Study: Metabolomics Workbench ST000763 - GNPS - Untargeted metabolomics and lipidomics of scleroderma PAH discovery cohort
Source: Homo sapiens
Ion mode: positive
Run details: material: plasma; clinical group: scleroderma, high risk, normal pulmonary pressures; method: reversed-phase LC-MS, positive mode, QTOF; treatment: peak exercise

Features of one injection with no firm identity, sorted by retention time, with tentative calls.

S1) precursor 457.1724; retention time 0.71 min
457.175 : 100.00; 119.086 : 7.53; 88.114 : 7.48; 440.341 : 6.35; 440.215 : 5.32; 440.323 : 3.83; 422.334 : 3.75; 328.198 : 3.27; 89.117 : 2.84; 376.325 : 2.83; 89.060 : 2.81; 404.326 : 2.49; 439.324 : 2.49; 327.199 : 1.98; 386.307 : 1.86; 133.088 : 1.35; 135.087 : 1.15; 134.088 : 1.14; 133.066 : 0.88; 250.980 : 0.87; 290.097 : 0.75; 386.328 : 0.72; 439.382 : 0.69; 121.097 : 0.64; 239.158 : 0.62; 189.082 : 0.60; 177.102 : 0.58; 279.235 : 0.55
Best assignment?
Losses from the precursor: C12H20O10 to 133.066. Low-mass fragments fit 119.086 C9H11+, 89.060 C4H9O2+. Possible markers: 89.060 (polyethylene glycol unit).

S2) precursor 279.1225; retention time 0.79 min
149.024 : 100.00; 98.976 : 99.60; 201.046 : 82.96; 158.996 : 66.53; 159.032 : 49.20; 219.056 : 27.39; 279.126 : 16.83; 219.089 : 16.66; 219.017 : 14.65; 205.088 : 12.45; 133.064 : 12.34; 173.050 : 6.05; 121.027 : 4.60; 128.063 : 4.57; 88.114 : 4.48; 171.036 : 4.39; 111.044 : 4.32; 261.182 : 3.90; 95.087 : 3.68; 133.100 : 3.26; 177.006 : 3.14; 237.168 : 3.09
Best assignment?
Best ion formula, uncertain: C15H19O5+. The call may need more than this one scan.

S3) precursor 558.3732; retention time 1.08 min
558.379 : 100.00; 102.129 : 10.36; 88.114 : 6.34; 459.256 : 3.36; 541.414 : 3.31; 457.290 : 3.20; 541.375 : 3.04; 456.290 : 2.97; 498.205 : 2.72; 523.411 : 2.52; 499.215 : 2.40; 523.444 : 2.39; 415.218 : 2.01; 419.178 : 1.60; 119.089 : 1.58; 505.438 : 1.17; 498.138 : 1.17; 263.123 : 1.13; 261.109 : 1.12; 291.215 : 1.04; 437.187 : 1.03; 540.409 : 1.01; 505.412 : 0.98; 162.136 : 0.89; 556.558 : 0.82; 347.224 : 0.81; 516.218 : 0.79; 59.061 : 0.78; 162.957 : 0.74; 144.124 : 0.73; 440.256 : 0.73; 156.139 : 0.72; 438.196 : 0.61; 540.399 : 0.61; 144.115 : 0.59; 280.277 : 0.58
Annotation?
Low-mass fragments fit 156.139 C9H18NO+, 144.124 C5H14N5+, 102.129 C6H16N+, 59.061 C2H7N2+.

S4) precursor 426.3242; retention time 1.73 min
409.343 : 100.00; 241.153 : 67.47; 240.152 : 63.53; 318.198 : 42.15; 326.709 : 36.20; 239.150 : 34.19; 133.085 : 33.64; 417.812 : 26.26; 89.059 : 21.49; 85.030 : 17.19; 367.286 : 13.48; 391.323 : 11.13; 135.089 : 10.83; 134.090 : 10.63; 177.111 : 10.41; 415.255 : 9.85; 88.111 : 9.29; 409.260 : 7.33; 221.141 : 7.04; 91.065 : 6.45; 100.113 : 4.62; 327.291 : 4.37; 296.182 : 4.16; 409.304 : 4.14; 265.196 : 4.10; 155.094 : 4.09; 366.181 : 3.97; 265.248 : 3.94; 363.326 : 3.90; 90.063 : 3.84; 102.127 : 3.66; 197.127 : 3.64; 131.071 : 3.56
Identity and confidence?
Low-mass fragments fit 89.059 C4H9O2+, 88.111 C5H14N+. Possible markers: 89.059 (polyethylene glycol unit).

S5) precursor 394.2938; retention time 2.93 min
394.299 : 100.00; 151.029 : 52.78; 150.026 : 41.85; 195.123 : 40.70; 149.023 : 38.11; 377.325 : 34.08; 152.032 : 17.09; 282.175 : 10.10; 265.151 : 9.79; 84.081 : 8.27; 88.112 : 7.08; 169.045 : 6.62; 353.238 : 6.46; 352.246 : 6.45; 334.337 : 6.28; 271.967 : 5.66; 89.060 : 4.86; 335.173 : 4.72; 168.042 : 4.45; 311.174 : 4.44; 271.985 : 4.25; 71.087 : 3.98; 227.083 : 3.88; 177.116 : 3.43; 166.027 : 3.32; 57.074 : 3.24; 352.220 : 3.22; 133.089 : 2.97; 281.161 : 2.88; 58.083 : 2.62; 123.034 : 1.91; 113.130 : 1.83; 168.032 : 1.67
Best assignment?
Losses from the precursor: C3H6 to 352.246. Low-mass fragments fit 89.060 C4H9O2+, 88.112 C5H14N+, 84.081 C5H10N+. Possible markers: 84.081 (lysine or pipecolate immonium).

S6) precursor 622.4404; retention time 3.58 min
622.442 : 100.00 "C32H65NO8P+ (precursor)"; 184.073 : 21.79 "C5H15NO4P+"; 620.472 : 3.24; 395.168 : 2.19; 605.417 : 1.89 "C32H62O8P+ loss of NH3"; 88.113 : 1.41; 581.290 : 1.21; 451.227 : 1.06; 413.276 : 1.02; 605.455 : 0.98; 559.441 : 0.95; 557.283 : 0.95; 551.474 : 0.94; 562.269 : 0.71; 557.245 : 0.71
What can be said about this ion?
Tentatively the lipid PC 24:0 (C32H65NO8P, [M]+).

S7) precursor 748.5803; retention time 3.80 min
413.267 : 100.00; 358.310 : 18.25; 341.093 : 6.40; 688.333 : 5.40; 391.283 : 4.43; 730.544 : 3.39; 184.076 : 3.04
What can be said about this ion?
Tentative formulas, best first: C41H83NO8P+ 0.26.

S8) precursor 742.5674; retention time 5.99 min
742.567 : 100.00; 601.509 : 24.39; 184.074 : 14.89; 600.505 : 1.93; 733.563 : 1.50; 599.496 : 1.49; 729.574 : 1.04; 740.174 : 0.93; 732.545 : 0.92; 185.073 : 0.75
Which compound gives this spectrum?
Best ion formula, uncertain: C42H79NO7P+. What was isolated is the M+2 isotope of that ion.

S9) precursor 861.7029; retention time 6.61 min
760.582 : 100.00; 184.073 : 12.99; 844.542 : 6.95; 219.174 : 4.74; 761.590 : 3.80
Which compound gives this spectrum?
Tentatively the lipid PC 40:2 (C48H92NO8P, [M+NH4]+). What was isolated is the M+2 isotope of that ion.

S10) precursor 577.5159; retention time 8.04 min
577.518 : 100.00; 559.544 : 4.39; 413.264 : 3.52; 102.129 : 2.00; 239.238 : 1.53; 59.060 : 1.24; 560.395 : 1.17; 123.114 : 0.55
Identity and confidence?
Low-mass fragments fit 102.129 C6H16N+, 59.060 C2H7N2+.

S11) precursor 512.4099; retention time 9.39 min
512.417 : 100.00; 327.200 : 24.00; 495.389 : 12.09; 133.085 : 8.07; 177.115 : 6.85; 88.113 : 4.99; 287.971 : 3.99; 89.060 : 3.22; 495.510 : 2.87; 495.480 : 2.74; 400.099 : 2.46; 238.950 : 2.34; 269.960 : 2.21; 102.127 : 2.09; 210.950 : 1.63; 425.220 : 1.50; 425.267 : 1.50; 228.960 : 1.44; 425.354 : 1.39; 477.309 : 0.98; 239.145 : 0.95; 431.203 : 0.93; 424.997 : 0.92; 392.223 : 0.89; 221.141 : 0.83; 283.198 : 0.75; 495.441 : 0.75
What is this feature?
Low-mass fragments fit 102.127 C6H16N+, 89.060 C4H9O2+, 88.113 C5H14N+.

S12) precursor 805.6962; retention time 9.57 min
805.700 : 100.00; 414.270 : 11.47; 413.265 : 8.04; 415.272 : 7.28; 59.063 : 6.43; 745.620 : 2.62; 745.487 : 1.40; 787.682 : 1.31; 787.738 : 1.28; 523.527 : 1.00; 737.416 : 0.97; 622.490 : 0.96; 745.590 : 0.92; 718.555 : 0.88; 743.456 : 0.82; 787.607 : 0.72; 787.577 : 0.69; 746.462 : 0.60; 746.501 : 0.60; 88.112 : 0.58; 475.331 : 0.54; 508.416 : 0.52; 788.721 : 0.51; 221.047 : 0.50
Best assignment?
Losses from the precursor: H2O to 787.682. Low-mass fragments fit 88.112 C5H14N+.

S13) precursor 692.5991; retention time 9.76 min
692.601 : 100.00 "C46H78NO3+ (precursor)"; 675.568 : 20.83 "C46H75O3+ loss of NH3"; 415.321 : 8.81 "C27H43O3+"; 455.351 : 8.73 "C30H47O3+"; 675.686 : 6.58; 191.180 : 6.48 "C14H23+"; 581.238 : 5.78; 151.076 : 5.45 "C9H11O2+"; 675.707 : 4.50; 675.541 : 3.81; 88.113 : 3.75; 205.194 : 3.71 "C15H25+"; 247.243 : 3.56 "C18H31+"; 577.502 : 3.52 "C40H65O2+ loss of C6H13NO"; 675.608 : 3.46; 397.318 : 3.45; 205.124 : 3.05 "C13H17O2+"; 356.979 : 3.02; 413.266 : 2.71; 175.109 : 2.65; 149.131 : 2.60; 191.113 : 2.58; 161.093 : 2.54; 483.372 : 2.34 "C31H49NO3+•"; 109.101 : 1.95 "C8H13+"; 263.242 : 1.95; 257.189 : 1.92 "C18H25O+"; 577.515 : 1.92; 203.136 : 1.90; 247.173 : 1.68; 370.350 : 1.54; 328.944 : 1.45; 219.141 : 1.38; 297.223 : 1.38 "C21H29O+"; 657.665 : 1.37; 650.564 : 1.36
What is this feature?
C46H78NO3+; most likely C46H74O3 as [M+NH4]+. No structure assigned. This scan alone may not settle the call.
Chance of each structure for C46H74O3 [M+NH4]+: 14% CCCCCCCCC=CCCCCCCCC(=O)Oc1cc2c(c(C)c1C)OC(C)(CCC=C(C)CCC=C(C)CCC=C(C)C)CC2 (in silico); 3% CCCCCCCCC=CCCCCCCCC(=O)Oc1cc(C)c2c(c1C)CCC(C)(CCC=C(C)CCC=C(C)CCC=C(C)C)O2 (in silico); 83% something else

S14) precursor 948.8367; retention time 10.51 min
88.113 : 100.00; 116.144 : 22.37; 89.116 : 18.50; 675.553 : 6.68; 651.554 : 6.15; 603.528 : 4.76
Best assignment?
Low-mass fragments fit 116.144 C7H18N+, 88.113 C5H14N+.

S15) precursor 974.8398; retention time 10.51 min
974.839 : 100.00 "C58H113NNaO8+ (precursor)"; 675.556 : 13.15 "C40H76NaO6+"; 601.520 : 12.04 "C37H70NaO4+"; 677.575 : 6.97 "C42H77O6+"; 116.144 : 5.04 "C7H18N+"; 673.542 : 4.00 "C40H74NaO6+"; 267.268 : 1.99 "C18H35O+"; 679.582 : 1.84; 957.814 : 1.23 "C58H110NaO8+ loss of NH3"; 102.127 : 1.04 "C6H16N+"; 957.776 : 0.79; 957.692 : 0.70; 339.294 : 0.64; 921.695 : 0.63; 88.112 : 0.58 "C5H14N+"; 651.551 : 0.50
Annotation?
Best ion formula, uncertain: C58H113NNaO8+. This ion alone may not settle the call.

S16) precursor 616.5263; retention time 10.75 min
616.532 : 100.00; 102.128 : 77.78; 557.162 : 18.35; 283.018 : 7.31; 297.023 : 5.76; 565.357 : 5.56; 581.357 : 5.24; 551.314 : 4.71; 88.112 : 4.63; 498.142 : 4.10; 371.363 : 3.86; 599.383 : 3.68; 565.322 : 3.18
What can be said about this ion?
Low-mass fragments fit 102.128 C6H16N+, 88.112 C5H14N+.
